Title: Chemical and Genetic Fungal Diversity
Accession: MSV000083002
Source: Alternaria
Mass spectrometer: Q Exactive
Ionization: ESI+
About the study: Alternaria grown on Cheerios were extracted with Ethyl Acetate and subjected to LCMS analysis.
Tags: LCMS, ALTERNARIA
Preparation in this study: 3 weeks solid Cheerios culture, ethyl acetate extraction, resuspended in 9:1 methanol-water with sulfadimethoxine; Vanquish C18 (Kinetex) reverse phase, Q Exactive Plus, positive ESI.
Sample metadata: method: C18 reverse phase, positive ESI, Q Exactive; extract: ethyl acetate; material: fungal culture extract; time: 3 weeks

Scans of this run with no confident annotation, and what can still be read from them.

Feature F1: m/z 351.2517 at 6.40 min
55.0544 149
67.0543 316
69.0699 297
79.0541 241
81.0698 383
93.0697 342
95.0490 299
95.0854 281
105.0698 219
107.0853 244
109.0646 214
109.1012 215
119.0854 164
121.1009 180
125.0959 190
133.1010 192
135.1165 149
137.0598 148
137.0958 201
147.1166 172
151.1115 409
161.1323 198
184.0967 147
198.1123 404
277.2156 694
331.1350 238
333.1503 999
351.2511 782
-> C21H35O4+; most likely C21H34O4 as [M+H]+. No structure assigned.
Peaks:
m/z 351.2511 precursor
m/z 277.2156 C18H29O2+
m/z 161.1323 C12H17+
m/z 151.1115 C10H15O+
m/z 147.1166 C11H15+
m/z 137.0958 C9H13O+
m/z 137.0598 C8H9O2+
m/z 135.1165 C10H15+
m/z 133.1010 C10H13+
m/z 125.0959 C8H13O+
m/z 119.0854 C9H11+
m/z 109.1012 C8H13+
m/z 109.0646 C7H9O+
m/z 107.0853 C8H11+
m/z 105.0698 C8H9+
m/z 95.0854 C7H11+
m/z 95.0490 C6H7O+
m/z 93.0697 C7H9+
m/z 81.0698 C6H9+
m/z 79.0541 C6H7+
m/z 69.0699 C5H9+
m/z 67.0543 C5H7+
m/z 55.0544 C4H7+

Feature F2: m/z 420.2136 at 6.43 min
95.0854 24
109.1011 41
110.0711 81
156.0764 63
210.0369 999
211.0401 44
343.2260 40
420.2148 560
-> Tentative composition C24H31NNaO4+. May be an in-source fragment. Some main peaks are unassigned, so the spectrum may be mixed.

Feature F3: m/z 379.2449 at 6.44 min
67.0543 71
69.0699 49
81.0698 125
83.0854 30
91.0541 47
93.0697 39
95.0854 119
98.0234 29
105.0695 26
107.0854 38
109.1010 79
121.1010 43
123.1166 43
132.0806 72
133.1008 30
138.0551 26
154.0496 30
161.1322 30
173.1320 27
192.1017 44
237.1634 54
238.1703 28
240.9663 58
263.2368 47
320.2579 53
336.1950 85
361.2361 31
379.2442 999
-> C20H36NaO5+; most likely C20H36O5 as [M+Na]+. No structure assigned. A better scan would help confirm this.
Peaks:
m/z 379.2442 precursor
m/z 263.2368 C18H31O+
m/z 238.1703 C18H22+•
m/z 237.1634 C18H21+
m/z 173.1320 C13H17+
m/z 161.1322 C12H17+
m/z 133.1008 C10H13+
m/z 123.1166 C9H15+
m/z 109.1010 C8H13+
m/z 107.0854 C8H11+
m/z 105.0695 C8H9+
m/z 95.0854 C7H11+
m/z 93.0697 C7H9+
m/z 91.0541 C7H7+
m/z 83.0854 C6H11+
m/z 81.0698 C6H9+
m/z 69.0699 C5H9+
m/z 67.0543 C5H7+

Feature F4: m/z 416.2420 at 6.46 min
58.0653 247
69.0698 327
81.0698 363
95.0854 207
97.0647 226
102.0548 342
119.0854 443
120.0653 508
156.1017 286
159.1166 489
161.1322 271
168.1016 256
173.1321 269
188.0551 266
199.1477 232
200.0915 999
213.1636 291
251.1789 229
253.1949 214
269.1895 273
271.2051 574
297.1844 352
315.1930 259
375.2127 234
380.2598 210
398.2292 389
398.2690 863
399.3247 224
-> C24H34NO5+; most likely C24H33NO5 as [M+H]+. No structure assigned. A better scan would help confirm this.
Peaks:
m/z 297.1844 C20H25O2+
m/z 271.2051 C19H27O+
m/z 269.1895 C19H25O+
m/z 253.1949 C19H25+
m/z 251.1789 C19H23+
m/z 213.1636 C16H21+
m/z 200.0915 C9H14NO4+
m/z 199.1477 C15H19+
m/z 188.0551 C7H10NO5+
m/z 173.1321 C13H17+
m/z 168.1016 C9H14NO2+
m/z 161.1322 C12H17+
m/z 159.1166 C12H15+
m/z 156.1017 C8H14NO2+
m/z 120.0653 C4H10NO3+
m/z 119.0854 C9H11+
m/z 102.0548 C4H8NO2+
m/z 97.0647 C6H9O+
m/z 95.0854 C7H11+
m/z 81.0698 C6H9+
m/z 69.0698 C5H9+
m/z 58.0653 C3H8N+

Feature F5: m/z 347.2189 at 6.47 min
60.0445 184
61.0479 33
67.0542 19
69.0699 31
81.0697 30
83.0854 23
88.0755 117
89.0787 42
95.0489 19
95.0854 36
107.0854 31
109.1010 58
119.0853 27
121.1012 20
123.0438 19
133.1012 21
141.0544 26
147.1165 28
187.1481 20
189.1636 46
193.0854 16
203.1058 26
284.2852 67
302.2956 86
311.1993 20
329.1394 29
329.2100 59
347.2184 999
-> Composition C19H32NaO4+; not identified further. This ion alone may not settle the call.

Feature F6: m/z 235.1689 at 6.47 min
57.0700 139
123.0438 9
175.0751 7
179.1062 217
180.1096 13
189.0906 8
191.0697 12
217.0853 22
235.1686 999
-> [M+H]+ of C15H22O2, probably 3,5-Ditert-butyl-4-hydroxybenzaldehyde, CC(C)(C)c1cc(C=O)cc(C(C)(C)C)c1O.
Peaks:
m/z 235.1686 precursor
m/z 179.1062 C11H15O2+
m/z 123.0438 C7H7O2+
m/z 57.0700 C4H9+
Ranked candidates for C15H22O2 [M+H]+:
3,5-Ditert-butyl-4-hydroxybenzaldehyde, CC(C)(C)c1cc(C=O)cc(C(C)(C)C)c1O, p=0.88
3,5-Di-tert-butylsalicylaldehyde, CC(C)(C)c1cc(C=O)c(O)c(C(C)(C)C)c1, p=0.06
other, p=0.06

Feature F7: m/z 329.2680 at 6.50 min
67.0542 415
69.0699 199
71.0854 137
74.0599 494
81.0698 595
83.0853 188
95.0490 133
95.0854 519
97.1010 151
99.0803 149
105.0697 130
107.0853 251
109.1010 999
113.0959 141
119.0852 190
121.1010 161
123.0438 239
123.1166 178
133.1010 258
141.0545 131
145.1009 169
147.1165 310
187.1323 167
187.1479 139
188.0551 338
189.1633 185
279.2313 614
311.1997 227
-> A weak lead: FA 19:1;O2, C19H36O4, [M+H]+.
Peaks:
m/z 279.2313 C18H31O2+
m/z 187.1323 C10H19O3+
m/z 147.1165 C11H15+
m/z 145.1009 C11H13+
m/z 141.0545 C7H9O3+
m/z 133.1010 C10H13+
m/z 123.1166 C9H15+
m/z 123.0438 C7H7O2+
m/z 119.0852 C9H11+
m/z 113.0959 C7H13O+
m/z 109.1010 C8H13+
m/z 107.0853 C8H11+
m/z 105.0697 C8H9+
m/z 99.0803 C6H11O+
m/z 97.1010 C7H13+
m/z 95.0854 C7H11+
m/z 95.0490 C6H7O+
m/z 83.0853 C6H11+
m/z 81.0698 C6H9+
m/z 71.0854 C5H11+
m/z 69.0699 C5H9+
m/z 67.0542 C5H7+

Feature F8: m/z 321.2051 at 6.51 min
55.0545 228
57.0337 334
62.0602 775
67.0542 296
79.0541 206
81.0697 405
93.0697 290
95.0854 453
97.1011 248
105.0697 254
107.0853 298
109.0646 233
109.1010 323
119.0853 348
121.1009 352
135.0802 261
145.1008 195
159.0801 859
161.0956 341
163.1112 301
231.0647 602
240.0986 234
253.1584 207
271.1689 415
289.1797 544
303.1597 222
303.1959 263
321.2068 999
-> A weak lead: FA 18:5;O2 methyl ester, C19H28O4, [M+H]+.
Peaks:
m/z 321.2068 precursor
m/z 303.1959 C19H27O3+
m/z 289.1797 C18H25O3+
m/z 271.1689 C18H23O2+
m/z 253.1584 C18H21O+
m/z 163.1112 C11H15O+
m/z 161.0956 C11H13O+
m/z 159.0801 C11H11O+
m/z 145.1008 C11H13+
m/z 135.0802 C9H11O+
m/z 119.0853 C9H11+
m/z 109.1010 C8H13+
m/z 109.0646 C7H9O+
m/z 107.0853 C8H11+
m/z 105.0697 C8H9+
m/z 97.1011 C7H13+
m/z 95.0854 C7H11+
m/z 93.0697 C7H9+
m/z 81.0697 C6H9+
m/z 79.0541 C6H7+
m/z 67.0542 C5H7+
m/z 57.0337 C3H5O+
m/z 55.0545 C4H7+

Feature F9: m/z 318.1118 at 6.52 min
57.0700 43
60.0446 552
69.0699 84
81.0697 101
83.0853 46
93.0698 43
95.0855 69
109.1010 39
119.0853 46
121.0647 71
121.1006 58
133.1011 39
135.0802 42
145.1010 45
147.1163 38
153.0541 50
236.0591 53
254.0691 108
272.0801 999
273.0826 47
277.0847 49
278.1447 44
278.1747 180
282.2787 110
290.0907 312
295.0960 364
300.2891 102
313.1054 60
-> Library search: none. No confident formula. Small ions: 153.0541 C8H9O3+, 121.0647 C8H9O+, 95.0855 C7H11+, 81.0697 C6H9+, 69.0699 C5H9+, 60.0446 C2H6NO+.

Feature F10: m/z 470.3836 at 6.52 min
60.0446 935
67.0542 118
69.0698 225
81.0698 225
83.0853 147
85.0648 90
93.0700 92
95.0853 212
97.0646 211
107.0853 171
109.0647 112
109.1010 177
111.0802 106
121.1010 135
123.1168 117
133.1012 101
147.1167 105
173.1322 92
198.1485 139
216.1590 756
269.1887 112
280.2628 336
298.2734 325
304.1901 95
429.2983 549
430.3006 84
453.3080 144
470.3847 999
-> A weak lead: Cer 27:2;O4, C27H51NO5, [M+H]+. A better scan would help confirm this.
Peaks:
m/z 470.3847 precursor
m/z 298.2734 C18H36NO2+
m/z 280.2628 C18H34NO+
m/z 216.1590 C11H22NO3+
m/z 198.1485 C11H20NO2+
m/z 173.1322 C13H17+
m/z 147.1167 C11H15+
m/z 133.1012 C10H13+
m/z 123.1168 C9H15+
m/z 111.0802 C7H11O+
m/z 109.1010 C8H13+
m/z 109.0647 C7H9O+
m/z 107.0853 C8H11+
m/z 97.0646 C6H9O+
m/z 95.0853 C7H11+
m/z 93.0700 C7H9+
m/z 85.0648 C5H9O+
m/z 83.0853 C6H11+
m/z 81.0698 C6H9+
m/z 69.0698 C5H9+
m/z 67.0542 C5H7+
m/z 60.0446 C2H6NO+

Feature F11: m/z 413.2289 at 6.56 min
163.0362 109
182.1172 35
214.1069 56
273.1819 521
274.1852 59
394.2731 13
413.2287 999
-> [M+Na]+ of C23H34O5; a weak lead is Tricycloalternarene D, CC(=O)COC(C)CCCC(C)C1=CCC2(C)OC3=C(CC12)C(=O)C(O)CC3 or something close to it.
Peaks:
m/z 413.2287 precursor
m/z 273.1819 C16H26NaO2+
m/z 163.0362 C7H8NaO3+
Ranked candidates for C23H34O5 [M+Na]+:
Tricycloalternarene D, CC(=O)COC(C)CCCC(C)C1=CCC2(C)OC3=C(CC12)C(=O)C(O)CC3, p=0.42
CC(=O)OCC(C)CCCC(C)C1=CCC2(C)OC3=C(CC12)C(=O)C(O)CC3, p=0.10
other, p=0.48

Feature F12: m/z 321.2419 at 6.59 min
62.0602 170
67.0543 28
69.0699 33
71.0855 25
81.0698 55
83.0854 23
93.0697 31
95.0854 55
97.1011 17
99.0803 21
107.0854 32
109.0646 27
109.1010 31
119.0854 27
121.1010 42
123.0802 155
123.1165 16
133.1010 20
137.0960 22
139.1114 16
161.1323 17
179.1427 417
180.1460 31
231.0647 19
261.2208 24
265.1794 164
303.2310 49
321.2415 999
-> A weak lead: FA 20:4;O, C20H32O3, [M+H]+.
Peaks:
m/z 321.2415 precursor
m/z 303.2310 C20H31O2+
m/z 265.1794 C16H25O3+
m/z 261.2208 C18H29O+
m/z 179.1427 C12H19O+
m/z 161.1323 C12H17+
m/z 137.0960 C9H13O+
m/z 133.1010 C10H13+
m/z 123.0802 C8H11O+
m/z 119.0854 C9H11+
m/z 109.1010 C8H13+
m/z 109.0646 C7H9O+
m/z 107.0854 C8H11+
m/z 99.0803 C6H11O+
m/z 95.0854 C7H11+
m/z 93.0697 C7H9+
m/z 83.0854 C6H11+
m/z 81.0698 C6H9+
m/z 71.0855 C5H11+
m/z 69.0699 C5H9+
m/z 67.0543 C5H7+

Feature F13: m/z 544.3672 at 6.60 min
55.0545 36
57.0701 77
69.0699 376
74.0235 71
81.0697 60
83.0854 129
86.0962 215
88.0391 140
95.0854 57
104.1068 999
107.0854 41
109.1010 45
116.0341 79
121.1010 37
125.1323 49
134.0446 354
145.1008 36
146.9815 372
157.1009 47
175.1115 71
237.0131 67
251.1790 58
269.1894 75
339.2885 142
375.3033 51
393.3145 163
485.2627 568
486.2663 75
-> Tentative composition C25H54NO11+. This spectrum alone may not be enough to confirm it.
Peaks:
m/z 269.1894 C19H25O+
m/z 251.1790 C19H23+
m/z 175.1115 C12H15O+
m/z 157.1009 C12H13+
m/z 125.1323 C9H17+
m/z 109.1010 C8H13+
m/z 107.0854 C8H11+
m/z 95.0854 C7H11+
m/z 83.0854 C6H11+
m/z 81.0697 C6H9+
m/z 69.0699 C5H9+
m/z 57.0701 C4H9+

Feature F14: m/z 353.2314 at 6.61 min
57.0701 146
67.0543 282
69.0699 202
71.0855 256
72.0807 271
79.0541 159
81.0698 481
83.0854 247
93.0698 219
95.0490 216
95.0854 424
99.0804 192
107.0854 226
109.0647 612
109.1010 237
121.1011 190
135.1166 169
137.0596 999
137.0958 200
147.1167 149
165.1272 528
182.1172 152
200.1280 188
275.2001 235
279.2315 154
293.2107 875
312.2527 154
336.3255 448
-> C20H33O5+; most likely C20H32O5 as [M+H]+. No structure assigned.
Peaks:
m/z 293.2107 C18H29O3+
m/z 279.2315 C18H31O2+
m/z 275.2001 C18H27O2+
m/z 165.1272 C11H17O+
m/z 147.1167 C11H15+
m/z 137.0958 C9H13O+
m/z 137.0596 C8H9O2+
m/z 135.1166 C10H15+
m/z 109.1010 C8H13+
m/z 109.0647 C7H9O+
m/z 107.0854 C8H11+
m/z 99.0804 C6H11O+
m/z 95.0854 C7H11+
m/z 95.0490 C6H7O+
m/z 93.0698 C7H9+
m/z 83.0854 C6H11+
m/z 81.0698 C6H9+
m/z 79.0541 C6H7+
m/z 71.0855 C5H11+
m/z 69.0699 C5H9+
m/z 67.0543 C5H7+
m/z 57.0701 C4H9+

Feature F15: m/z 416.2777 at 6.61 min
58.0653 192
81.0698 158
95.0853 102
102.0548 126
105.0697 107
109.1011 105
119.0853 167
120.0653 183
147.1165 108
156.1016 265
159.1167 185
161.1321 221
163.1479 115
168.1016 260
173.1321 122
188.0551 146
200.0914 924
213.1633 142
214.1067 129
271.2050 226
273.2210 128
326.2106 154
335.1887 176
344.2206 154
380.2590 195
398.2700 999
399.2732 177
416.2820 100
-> C25H38NO4+; most likely C25H37NO4 as [M+H]+. No structure assigned.
Peaks:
m/z 416.2820 precursor
m/z 380.2590 C25H34NO2+
m/z 344.2206 C21H30NO3+
m/z 326.2106 C21H28NO2+
m/z 273.2210 C19H29O+
m/z 271.2050 C19H27O+
m/z 214.1067 C10H16NO4+
m/z 213.1633 C16H21+
m/z 200.0914 C9H14NO4+
m/z 173.1321 C13H17+
m/z 168.1016 C9H14NO2+
m/z 163.1479 C12H19+
m/z 161.1321 C12H17+
m/z 159.1167 C12H15+
m/z 156.1016 C8H14NO2+
m/z 147.1165 C11H15+
m/z 120.0653 C4H10NO3+
m/z 119.0853 C9H11+
m/z 109.1011 C8H13+
m/z 105.0697 C8H9+
m/z 102.0548 C4H8NO2+
m/z 95.0853 C7H11+
m/z 81.0698 C6H9+
m/z 58.0653 C3H8N+
Ranked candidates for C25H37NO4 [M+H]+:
CC1CC(C)C2C(C=CC(C3(C)OC3C)C2C(=O)C2=C(O)N(C)C(C(C)C)C2=O)C1, p=0.22
other, p=0.78

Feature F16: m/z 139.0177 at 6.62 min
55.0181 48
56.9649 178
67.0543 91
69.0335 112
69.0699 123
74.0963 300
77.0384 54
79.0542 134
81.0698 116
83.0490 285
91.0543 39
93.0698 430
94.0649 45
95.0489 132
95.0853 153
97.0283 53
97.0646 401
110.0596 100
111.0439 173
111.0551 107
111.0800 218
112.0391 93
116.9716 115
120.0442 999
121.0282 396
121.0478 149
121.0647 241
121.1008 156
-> Likely calcium adduct ion: CaC4H7N2O+. A better scan would help confirm this.

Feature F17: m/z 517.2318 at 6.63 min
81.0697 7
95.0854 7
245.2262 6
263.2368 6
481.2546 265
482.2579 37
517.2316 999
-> C27H39ClNaO6+; most likely C27H39ClO6 as [M+Na]+. No structure assigned.
Peaks:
m/z 517.2316 precursor
m/z 481.2546 C27H38NaO6+

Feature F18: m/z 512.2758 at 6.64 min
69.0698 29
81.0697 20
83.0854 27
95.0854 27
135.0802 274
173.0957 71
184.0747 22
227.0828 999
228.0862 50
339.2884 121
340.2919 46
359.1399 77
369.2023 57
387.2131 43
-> C27H43ClNO6+; most likely C27H39ClO6 as [M+NH4]+. No structure assigned.
Peaks:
m/z 369.2023 C17H34ClO6+
m/z 339.2884 C21H39O3+
m/z 227.0828 C12H16ClO2+
m/z 173.0957 C12H13O+
m/z 135.0802 C9H11O+
Ranked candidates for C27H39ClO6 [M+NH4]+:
CCCCOCCOCC(O)COc1ccc(C(C)(C)c2ccc(OCC(O)CCl)cc2)cc1 (in silico), p=0.19
other, p=0.81

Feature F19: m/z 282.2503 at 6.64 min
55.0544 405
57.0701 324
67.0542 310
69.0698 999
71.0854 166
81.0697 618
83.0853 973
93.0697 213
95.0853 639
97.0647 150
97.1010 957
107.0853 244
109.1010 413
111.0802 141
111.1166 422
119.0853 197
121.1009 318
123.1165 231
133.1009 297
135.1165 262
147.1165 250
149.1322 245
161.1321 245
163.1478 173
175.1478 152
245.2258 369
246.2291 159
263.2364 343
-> Composition C18H33O2+; not identified further. What was isolated is the M+1 isotope of that ion.
